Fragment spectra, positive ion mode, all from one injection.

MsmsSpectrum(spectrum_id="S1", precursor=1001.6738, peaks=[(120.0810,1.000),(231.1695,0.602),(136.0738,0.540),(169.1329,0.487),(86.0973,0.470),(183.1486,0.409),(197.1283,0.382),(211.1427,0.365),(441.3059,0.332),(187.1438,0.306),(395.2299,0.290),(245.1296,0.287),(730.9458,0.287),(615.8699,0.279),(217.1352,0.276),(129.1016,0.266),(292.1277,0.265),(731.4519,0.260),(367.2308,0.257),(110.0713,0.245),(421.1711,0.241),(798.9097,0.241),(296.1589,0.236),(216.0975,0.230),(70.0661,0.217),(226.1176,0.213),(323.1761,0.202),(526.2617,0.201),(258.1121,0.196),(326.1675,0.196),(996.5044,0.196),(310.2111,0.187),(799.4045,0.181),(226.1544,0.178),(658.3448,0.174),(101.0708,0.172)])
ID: Fragments with one fitting formula: 120.0810 C8H10N+, 110.0713 C5H8N3+, 101.0708 C4H9N2O+. Commonly read as 120.0810 (phenylalanine immonium), 110.0713 (histidine immonium), though other structures fit. RT = 325 s

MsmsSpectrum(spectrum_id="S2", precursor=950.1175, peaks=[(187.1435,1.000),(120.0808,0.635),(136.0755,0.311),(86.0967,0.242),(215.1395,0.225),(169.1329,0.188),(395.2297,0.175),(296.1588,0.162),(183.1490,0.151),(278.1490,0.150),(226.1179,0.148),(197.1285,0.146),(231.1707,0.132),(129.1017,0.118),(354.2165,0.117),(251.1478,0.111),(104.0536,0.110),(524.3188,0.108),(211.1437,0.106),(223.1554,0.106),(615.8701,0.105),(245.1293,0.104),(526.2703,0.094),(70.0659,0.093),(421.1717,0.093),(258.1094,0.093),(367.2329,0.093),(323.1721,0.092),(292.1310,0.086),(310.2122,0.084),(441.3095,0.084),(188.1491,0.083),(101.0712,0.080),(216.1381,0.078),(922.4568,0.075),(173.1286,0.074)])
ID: Fragments with one fitting formula: 173.1286 C8H17N2O2+, 136.0755 C8H10NO+, 120.0808 C8H10N+, 101.0712 C4H9N2O+, 86.0967 C5H12N+. Commonly read as 136.0755 (tyrosine immonium), 120.0808 (phenylalanine immonium), 86.0967 (leucine or isoleucine immonium), though other structures fit. RT = 327 s

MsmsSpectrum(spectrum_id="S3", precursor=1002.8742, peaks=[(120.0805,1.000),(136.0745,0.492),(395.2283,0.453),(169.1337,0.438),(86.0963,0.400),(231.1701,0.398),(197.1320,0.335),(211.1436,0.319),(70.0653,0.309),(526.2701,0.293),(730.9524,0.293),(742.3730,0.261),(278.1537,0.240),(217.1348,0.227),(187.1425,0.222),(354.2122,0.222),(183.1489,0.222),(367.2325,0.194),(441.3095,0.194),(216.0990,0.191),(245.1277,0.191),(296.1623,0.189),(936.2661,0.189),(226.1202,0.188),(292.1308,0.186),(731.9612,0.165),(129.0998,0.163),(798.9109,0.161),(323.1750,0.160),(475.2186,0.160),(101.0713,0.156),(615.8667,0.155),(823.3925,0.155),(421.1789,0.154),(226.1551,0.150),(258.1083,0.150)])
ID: Fragments with one fitting formula: 169.1337 C9H17N2O+, 120.0805 C8H10N+, 101.0713 C4H9N2O+, 86.0963 C5H12N+, 70.0653 C4H8N+. Commonly read as 120.0805 (phenylalanine immonium), 86.0963 (leucine or isoleucine immonium), 70.0653 (proline immonium), though other structures fit. RT = 327 s

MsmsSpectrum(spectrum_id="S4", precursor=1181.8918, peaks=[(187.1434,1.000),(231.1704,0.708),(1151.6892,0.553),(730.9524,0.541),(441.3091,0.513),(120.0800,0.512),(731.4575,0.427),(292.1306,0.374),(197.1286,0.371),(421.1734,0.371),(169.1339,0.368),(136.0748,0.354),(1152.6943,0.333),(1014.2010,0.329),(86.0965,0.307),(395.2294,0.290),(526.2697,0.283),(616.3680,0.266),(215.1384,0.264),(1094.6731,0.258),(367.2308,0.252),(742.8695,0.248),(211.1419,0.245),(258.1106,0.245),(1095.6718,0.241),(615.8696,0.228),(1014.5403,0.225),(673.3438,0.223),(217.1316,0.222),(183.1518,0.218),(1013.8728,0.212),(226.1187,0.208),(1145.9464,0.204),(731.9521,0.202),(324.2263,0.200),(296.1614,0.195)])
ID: Fragments with one fitting formula: 169.1339 C9H17N2O+, 86.0965 C5H12N+. Commonly read as 86.0965 (leucine or isoleucine immonium), though other structures fit. RT = 331 s

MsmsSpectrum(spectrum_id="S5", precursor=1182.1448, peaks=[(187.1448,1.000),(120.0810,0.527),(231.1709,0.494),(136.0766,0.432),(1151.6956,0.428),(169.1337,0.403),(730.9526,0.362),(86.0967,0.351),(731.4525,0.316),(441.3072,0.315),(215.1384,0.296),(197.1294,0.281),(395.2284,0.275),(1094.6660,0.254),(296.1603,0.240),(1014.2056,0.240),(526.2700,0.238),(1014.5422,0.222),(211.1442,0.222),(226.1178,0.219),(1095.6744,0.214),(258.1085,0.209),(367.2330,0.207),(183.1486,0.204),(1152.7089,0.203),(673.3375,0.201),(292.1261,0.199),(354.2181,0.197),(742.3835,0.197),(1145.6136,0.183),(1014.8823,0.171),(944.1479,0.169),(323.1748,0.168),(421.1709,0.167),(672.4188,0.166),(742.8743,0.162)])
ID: Fragments with one fitting formula: 169.1337 C9H17N2O+, 120.0810 C8H10N+, 86.0967 C5H12N+. Commonly read as 120.0810 (phenylalanine immonium), 86.0967 (leucine or isoleucine immonium), though other structures fit. RT = 333 s

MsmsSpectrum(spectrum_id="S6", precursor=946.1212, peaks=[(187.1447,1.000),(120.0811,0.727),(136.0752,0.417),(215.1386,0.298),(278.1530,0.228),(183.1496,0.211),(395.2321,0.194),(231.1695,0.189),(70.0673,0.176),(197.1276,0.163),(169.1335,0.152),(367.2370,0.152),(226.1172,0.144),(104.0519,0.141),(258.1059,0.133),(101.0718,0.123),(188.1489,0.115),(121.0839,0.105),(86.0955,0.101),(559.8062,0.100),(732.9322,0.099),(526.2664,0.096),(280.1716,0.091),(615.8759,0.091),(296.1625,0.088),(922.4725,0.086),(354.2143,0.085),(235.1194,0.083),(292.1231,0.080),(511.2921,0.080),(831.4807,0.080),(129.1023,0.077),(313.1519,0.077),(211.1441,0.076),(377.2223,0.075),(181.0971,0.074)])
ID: Fragments with one fitting formula: 169.1335 C9H17N2O+, 129.1023 C6H13N2O+, 120.0811 C8H10N+. Commonly read as 120.0811 (phenylalanine immonium), though other structures fit. RT = 334 s

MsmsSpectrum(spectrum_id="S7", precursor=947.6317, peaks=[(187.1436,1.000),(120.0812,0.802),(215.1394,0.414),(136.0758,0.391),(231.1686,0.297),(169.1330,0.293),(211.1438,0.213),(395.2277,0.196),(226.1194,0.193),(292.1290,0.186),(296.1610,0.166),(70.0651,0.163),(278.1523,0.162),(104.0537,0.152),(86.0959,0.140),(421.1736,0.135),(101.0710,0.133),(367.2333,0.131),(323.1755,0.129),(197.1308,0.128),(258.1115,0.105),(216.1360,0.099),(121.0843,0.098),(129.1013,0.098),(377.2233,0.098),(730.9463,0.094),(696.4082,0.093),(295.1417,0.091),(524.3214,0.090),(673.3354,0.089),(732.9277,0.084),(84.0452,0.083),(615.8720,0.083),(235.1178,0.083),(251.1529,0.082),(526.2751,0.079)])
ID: Fragments with one fitting formula: 136.0758 C8H10NO+, 120.0812 C8H10N+, 101.0710 C4H9N2O+, 70.0651 C4H8N+. Commonly read as 136.0758 (tyrosine immonium), 120.0812 (phenylalanine immonium), 70.0651 (proline immonium), though other structures fit. RT = 334 s

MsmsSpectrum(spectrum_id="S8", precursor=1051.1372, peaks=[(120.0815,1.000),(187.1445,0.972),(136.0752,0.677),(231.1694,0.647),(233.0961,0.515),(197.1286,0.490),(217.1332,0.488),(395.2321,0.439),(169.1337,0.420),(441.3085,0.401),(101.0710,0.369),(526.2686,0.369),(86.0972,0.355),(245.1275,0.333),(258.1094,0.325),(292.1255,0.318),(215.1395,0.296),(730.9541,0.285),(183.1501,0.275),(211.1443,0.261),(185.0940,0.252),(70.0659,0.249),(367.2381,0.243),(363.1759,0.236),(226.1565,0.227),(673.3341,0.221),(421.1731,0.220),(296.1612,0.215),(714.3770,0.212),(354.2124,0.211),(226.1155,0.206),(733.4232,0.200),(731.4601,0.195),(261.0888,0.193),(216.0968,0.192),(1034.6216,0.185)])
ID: Fragments with one fitting formula: 169.1337 C9H17N2O+, 120.0815 C8H10N+, 101.0710 C4H9N2O+. Commonly read as 120.0815 (phenylalanine immonium), though other structures fit. RT = 335 s

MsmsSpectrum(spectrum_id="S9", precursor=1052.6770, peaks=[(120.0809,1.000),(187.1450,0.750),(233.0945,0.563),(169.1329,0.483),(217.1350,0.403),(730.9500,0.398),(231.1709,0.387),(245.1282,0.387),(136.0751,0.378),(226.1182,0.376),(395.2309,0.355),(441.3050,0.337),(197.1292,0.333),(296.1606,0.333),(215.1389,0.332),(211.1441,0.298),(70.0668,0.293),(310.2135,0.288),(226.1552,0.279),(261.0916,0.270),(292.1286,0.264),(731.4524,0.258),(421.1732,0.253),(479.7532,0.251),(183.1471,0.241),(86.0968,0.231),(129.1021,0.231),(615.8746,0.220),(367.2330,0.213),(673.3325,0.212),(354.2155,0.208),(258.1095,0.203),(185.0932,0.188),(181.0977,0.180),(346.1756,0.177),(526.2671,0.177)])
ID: Fragments with one fitting formula: 129.1021 C6H13N2O+, 120.0809 C8H10N+, 86.0968 C5H12N+. Commonly read as 120.0809 (phenylalanine immonium), 86.0968 (leucine or isoleucine immonium), though other structures fit. RT = 337 s

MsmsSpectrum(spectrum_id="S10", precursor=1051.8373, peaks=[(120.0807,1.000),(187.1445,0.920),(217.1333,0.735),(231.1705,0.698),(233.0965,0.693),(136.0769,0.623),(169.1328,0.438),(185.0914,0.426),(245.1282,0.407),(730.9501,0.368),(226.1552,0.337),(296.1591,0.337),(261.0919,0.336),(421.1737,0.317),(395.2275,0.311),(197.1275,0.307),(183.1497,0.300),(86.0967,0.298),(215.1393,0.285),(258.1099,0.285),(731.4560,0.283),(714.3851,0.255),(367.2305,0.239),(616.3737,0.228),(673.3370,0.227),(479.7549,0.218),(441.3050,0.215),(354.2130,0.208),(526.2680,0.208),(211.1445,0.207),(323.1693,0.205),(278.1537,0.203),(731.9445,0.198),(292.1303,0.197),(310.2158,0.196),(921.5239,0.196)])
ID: Fragments with one fitting formula: 120.0807 C8H10N+, 86.0967 C5H12N+. Commonly read as 120.0807 (phenylalanine immonium), 86.0967 (leucine or isoleucine immonium), though other structures fit. RT = 338 s

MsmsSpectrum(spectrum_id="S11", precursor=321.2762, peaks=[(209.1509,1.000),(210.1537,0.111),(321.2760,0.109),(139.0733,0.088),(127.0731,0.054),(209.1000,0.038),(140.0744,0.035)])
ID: Unknown. RT = 360 s

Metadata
Source given for the study: food metagenome
MS platform: maXis
Method: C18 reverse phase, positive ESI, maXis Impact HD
Extract: ethanol-water
Material: food
Dataset: GFOP - Food - Plate1-26;28
Tags: Food, Global FoodOmics, GFOP, Beverage
Repository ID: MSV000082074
